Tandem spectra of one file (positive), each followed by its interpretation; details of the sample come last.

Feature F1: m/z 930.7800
79.0545 ... 29 C6H7+, 81.0700 ... 100 C6H9+, 83.0858 ... 33 C6H11+, 91.0542 ... 26 C7H7+, 91.9146 ... 10, 93.0699 ... 50 C7H9+, 95.0856 ... 95 C7H11+, 97.1016 ... 13 C7H13+, 105.0699 ... 13 C8H9+, 107.0857 ... 53 C8H11+, 109.1014 ... 52 C8H13+, 119.0857 ... 16 C9H11+, 121.1014 ... 48 C9H13+, 123.1165 ... 10 C9H15+, 133.1012 ... 33 C10H13+, 135.1169 ... 26 C10H15+, 147.1163 ... 23 C11H15+, 149.1327 ... 11 C11H17+, 159.1168 ... 9 C12H15+, 161.1326 ... 10 C12H17+, 261.2220 ... 15 C18H29O+, 263.2373 ... 10 C18H31O+, 265.2542 ... 8 C18H33O+, 277.2155 ... 30 C18H29O2+, 337.2708 ... 13, 339.2918 ... 21 C24H37N+•, 501.3974 ... 14 C35H51NO+•, 599.5050 ... 8 C39H67O4+, 601.5200 ... 75 C39H69O4+, 603.5313 ... 14, 613.4811 ... 9 C39H65O5+, 615.4980 ... 15 C39H67O5+, 631.4948 ... 15 C39H67O6+, 633.5035 ... 9, 714.3892 ... 8, 745.4932 ... 9
Which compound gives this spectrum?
Ion formula probably C57H104NO8+. Class: Glycerolipids. This scan alone may not settle the call. Elutes at 22.9 min.

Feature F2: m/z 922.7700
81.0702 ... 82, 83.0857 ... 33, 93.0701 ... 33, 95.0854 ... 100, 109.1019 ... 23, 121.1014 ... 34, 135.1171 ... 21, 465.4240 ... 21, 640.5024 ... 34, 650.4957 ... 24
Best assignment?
Small ions: 135.1171 C10H15+, 121.1014 C9H13+, 109.1019 C8H13+, 95.0854 C7H11+, 93.0701 C7H9+, 83.0857 C6H11+, 81.0702 C6H9+. Elutes at 23.0 min.

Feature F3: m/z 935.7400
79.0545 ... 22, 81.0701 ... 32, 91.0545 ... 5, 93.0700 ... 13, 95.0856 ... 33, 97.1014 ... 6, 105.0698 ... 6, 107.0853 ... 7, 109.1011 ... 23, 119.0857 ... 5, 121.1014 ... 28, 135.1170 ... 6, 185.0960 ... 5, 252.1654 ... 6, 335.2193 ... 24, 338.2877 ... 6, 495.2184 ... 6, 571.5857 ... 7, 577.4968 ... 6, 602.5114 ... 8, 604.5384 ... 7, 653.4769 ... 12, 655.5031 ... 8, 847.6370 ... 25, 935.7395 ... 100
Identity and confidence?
Small ions: 135.1170 C10H15+, 121.1014 C9H13+, 119.0857 C9H11+, 109.1011 C8H13+, 107.0853 C8H11+, 105.0698 C8H9+, 97.1014 C7H13+, 95.0856 C7H11+, 93.0700 C7H9+, 91.0545 C7H7+, 81.0701 C6H9+, 79.0545 C6H7+. Elutes at 22.9 min.

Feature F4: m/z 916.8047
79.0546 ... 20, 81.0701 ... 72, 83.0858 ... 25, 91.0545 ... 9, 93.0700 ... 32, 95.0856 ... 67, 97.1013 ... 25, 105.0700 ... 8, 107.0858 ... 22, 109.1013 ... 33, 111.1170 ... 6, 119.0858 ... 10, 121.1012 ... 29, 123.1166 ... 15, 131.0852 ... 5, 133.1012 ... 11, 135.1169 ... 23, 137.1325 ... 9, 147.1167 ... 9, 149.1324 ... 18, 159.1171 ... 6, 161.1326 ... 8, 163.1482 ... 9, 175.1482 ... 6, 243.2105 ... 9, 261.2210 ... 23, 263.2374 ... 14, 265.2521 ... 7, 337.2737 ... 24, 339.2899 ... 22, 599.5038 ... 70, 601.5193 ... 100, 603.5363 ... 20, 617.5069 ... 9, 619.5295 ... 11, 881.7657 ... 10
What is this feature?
Small ions: 163.1482 C12H19+, 161.1326 C12H17+, 159.1171 C12H15+, 149.1324 C11H17+, 147.1167 C11H15+, 137.1325 C10H17+, 135.1169 C10H15+, 133.1012 C10H13+, 131.0852 C10H11+, 123.1166 C9H15+, 121.1012 C9H13+, 119.0858 C9H11+, 111.1170 C8H15+, 109.1013 C8H13+, 107.0858 C8H11+, 105.0700 C8H9+, 97.1013 C7H13+, 95.0856 C7H11+, 93.0700 C7H9+, 91.0545 C7H7+, 83.0858 C6H11+, 81.0701 C6H9+, 79.0546 C6H7+. Elutes at 22.9 min.

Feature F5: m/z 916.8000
79.0544 ... 22 C6H7+, 81.0701 ... 72 C6H9+, 83.0857 ... 31 C6H11+, 91.0544 ... 7 C7H7+, 93.0700 ... 30 C7H9+, 95.0856 ... 72 C7H11+, 97.1013 ... 22 C7H13+, 105.0700 ... 9 C8H9+, 107.0856 ... 20 C8H11+, 109.1013 ... 44 C8H13+, 119.0857 ... 10 C9H11+, 121.1012 ... 35 C9H13+, 123.1169 ... 18 C9H15+, 133.1012 ... 15 C10H13+, 135.1170 ... 32 C10H15+, 137.1329 ... 8 C10H17+, 145.1010 ... 7 C11H13+, 147.1169 ... 10 C11H15+, 149.1325 ... 17 C11H17+, 153.1275 ... 6 C10H17O+, 161.1328 ... 9 C12H17+, 163.1482 ... 16 C12H19+, 175.1485 ... 7 C13H19+, 243.2112 ... 13 C18H27+, 261.2213 ... 24 C18H29O+, 263.2367 ... 11 C18H31O+, 265.2523 ... 12 C18H33O+, 317.2476 ... 9 C21H33O2+, 337.2736 ... 21 C21H37O3+, 339.2896 ... 25 C21H39O3+, 599.5035 ... 74 C39H67O4+, 601.5198 ... 100 C39H69O4+, 603.5335 ... 29 C39H71O4+, 617.5094 ... 8, 619.5259 ... 10, 881.7561 ... 13 C57H101O6+ (loss of H2O + NH3)
Best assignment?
Ion formula probably C57H106NO7+. Elutes at 22.9 min.

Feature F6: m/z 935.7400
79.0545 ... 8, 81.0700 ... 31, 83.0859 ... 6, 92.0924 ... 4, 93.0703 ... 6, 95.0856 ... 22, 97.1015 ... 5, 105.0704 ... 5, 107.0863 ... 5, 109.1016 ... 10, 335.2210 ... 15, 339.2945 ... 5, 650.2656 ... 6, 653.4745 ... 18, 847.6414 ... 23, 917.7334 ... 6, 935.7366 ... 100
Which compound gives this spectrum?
Small ions: 109.1016 C8H13+, 107.0863 C8H11+, 105.0704 C8H9+, 97.1015 C7H13+, 95.0856 C7H11+, 93.0703 C7H9+, 83.0859 C6H11+, 81.0700 C6H9+, 79.0545 C6H7+. Elutes at 22.9 min.

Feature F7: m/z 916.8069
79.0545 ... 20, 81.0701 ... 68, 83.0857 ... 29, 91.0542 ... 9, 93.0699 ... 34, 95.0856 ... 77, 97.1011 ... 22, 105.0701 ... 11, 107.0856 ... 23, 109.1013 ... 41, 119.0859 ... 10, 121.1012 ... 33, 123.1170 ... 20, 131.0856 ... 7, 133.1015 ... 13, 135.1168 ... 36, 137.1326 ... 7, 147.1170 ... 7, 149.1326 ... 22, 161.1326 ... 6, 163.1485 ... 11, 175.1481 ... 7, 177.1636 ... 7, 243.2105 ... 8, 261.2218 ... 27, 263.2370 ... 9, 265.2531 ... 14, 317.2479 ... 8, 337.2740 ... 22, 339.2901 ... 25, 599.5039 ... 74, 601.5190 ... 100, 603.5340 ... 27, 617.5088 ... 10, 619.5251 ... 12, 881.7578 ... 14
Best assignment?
Small ions: 163.1485 C12H19+, 161.1326 C12H17+, 149.1326 C11H17+, 147.1170 C11H15+, 137.1326 C10H17+, 135.1168 C10H15+, 133.1015 C10H13+, 131.0856 C10H11+, 123.1170 C9H15+, 121.1012 C9H13+, 119.0859 C9H11+, 109.1013 C8H13+, 107.0856 C8H11+, 105.0701 C8H9+, 97.1011 C7H13+, 95.0856 C7H11+, 93.0699 C7H9+, 91.0542 C7H7+, 83.0857 C6H11+, 81.0701 C6H9+, 79.0545 C6H7+. Elutes at 22.9 min.

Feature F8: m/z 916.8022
79.0545 ... 19 C6H7+, 81.0701 ... 59 C6H9+, 83.0857 ... 26 C6H11+, 91.0543 ... 10 C7H7+, 93.0700 ... 29 C7H9+, 95.0856 ... 57 C7H11+, 97.1013 ... 21 C7H13+, 105.0699 ... 6 C8H9+, 107.0856 ... 20 C8H11+, 109.1013 ... 34 C8H13+, 111.1168 ... 7 C8H15+, 119.0858 ... 9 C9H11+, 121.1012 ... 33 C9H13+, 123.1169 ... 16 C9H15+, 133.1010 ... 10 C10H13+, 135.1169 ... 24 C10H15+, 137.1325 ... 7 C10H17+, 147.1166 ... 8 C11H15+, 149.1328 ... 16 C11H17+, 151.1481 ... 6 C11H19+, 159.1170 ... 5 C12H15+, 161.1326 ... 8 C12H17+, 163.1488 ... 12 C12H19+, 173.1321 ... 6 C13H17+, 243.2109 ... 9 C18H27+, 261.2214 ... 22 C18H29O+, 263.2365 ... 8 C18H31O+, 265.2521 ... 6 C18H33O+, 337.2739 ... 17 C21H37O3+, 339.2899 ... 24 C21H39O3+, 599.5040 ... 69 C39H67O4+, 601.5193 ... 100 C39H69O4+, 603.5341 ... 24 C39H71O4+, 617.5132 ... 8 C39H69O5+, 619.5249 ... 12, 881.7603 ... 10 C57H101O6+ (loss of H2O + NH3)
Best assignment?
Ion formula probably C57H106NO7+. Elutes at 22.9 min.

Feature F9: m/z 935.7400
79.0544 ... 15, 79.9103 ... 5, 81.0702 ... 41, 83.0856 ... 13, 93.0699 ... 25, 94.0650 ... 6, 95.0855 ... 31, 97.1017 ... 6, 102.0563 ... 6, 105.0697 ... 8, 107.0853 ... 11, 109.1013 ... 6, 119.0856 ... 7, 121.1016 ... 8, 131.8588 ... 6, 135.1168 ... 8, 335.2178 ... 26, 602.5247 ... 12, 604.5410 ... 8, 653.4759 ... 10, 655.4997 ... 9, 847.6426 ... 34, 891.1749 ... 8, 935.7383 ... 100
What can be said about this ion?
Small ions: 135.1168 C10H15+, 121.1016 C9H13+, 119.0856 C9H11+, 109.1013 C8H13+, 107.0853 C8H11+, 105.0697 C8H9+, 97.1017 C7H13+, 95.0855 C7H11+, 94.0650 C6H8N+, 93.0699 C7H9+, 83.0856 C6H11+, 81.0702 C6H9+, 79.0544 C6H7+. Elutes at 22.9 min.

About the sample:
Species: Serratia plymuthica
MS platform: Q-Exactive
Study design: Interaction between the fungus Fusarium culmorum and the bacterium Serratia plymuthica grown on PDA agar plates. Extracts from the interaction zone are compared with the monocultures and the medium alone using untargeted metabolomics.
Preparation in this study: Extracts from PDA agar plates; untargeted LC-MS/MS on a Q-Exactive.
Treatment: monoculture
Medium: PDA agar
Dataset: Fusarium - Serratia Interaction
Tags: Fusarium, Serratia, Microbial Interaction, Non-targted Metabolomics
